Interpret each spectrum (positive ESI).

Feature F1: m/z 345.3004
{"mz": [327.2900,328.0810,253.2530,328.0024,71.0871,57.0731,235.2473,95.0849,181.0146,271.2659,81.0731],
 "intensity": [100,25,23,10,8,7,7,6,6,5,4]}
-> A weak lead: MG 17:0, C20H40O4, [M+H]+. A better scan would help confirm this. Elutes at 183 s.
Peak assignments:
- m/z 95.0849 C7H11+
- m/z 253.2530 C17H33O+ (loss of C3H8O3)
- m/z 271.2659 C17H35O2+ (loss of C3H6O2)
- m/z 327.2900 C20H39O3+ (loss of H2O)

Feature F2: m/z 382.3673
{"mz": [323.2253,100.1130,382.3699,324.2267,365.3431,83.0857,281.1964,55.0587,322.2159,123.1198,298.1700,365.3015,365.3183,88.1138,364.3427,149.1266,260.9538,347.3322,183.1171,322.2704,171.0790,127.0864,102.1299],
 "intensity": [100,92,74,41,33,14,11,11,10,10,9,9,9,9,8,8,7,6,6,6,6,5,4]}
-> Likely formula C24H47NO2 ([M+H]+, ion C24H48NO2+). Elutes at 183 s.

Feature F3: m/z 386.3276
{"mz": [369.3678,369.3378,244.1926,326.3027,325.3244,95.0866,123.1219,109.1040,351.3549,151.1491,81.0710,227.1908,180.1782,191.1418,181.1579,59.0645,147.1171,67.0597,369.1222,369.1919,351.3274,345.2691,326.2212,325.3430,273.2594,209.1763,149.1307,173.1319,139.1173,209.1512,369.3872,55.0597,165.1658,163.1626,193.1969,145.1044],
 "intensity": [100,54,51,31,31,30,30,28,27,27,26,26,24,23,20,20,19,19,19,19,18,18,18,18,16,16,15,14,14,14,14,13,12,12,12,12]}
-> Small ions: 151.1491 C11H19+, 147.1171 C11H15+, 95.0866 C7H11+, 81.0710 C6H9+. Elutes at 183 s.

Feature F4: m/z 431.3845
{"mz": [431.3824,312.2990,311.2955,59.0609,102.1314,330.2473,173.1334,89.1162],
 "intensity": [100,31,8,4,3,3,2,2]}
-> Small ions: 173.1334 C13H17+, 59.0609 C2H7N2+. Elutes at 183 s.

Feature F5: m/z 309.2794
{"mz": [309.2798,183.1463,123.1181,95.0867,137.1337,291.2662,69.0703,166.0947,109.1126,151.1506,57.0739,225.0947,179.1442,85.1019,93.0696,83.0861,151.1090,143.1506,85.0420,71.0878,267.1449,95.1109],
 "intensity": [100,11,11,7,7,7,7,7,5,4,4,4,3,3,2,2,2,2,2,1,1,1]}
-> Ion formula C20H37O2+; adduct and structure open. Elutes at 185 s.

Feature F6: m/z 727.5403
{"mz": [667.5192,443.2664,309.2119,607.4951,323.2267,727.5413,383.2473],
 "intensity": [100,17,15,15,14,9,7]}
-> Precursor loses C2H4O2 to 667.5192. Formula candidates: C40H76N2O7P+, score 0.20. Elutes at 189 s.

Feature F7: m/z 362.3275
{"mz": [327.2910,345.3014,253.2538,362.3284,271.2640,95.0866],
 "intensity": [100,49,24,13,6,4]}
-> Probably MG 17:0, C20H40O4, as [M+NH4]+. Elutes at 190 s.
Peak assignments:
- m/z 95.0866 C7H11+
- m/z 253.2538 C17H33O+
- m/z 271.2640 C17H35O2+ (loss of C3H9NO2)
- m/z 327.2910 C20H39O3+ (loss of H2O + NH3)
- m/z 345.3014 C20H41O4+ (loss of NH3)
- m/z 362.3284 C20H44NO4+ precursor

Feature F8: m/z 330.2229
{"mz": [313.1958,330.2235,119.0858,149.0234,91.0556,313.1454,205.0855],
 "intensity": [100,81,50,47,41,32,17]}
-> Tentative composition C24H28N+. Class: Benzene and substituted derivatives. Elutes at 193 s.
Peak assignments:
- m/z 91.0556 C7H7+
- m/z 119.0858 C9H11+
- m/z 313.1958 C24H25+ (loss of NH3)
- m/z 330.2235 C24H28N+ precursor

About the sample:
Source: Mus musculus
Run details: material: plasma; enos background: +/+; genotype: db/m; health: control
Project: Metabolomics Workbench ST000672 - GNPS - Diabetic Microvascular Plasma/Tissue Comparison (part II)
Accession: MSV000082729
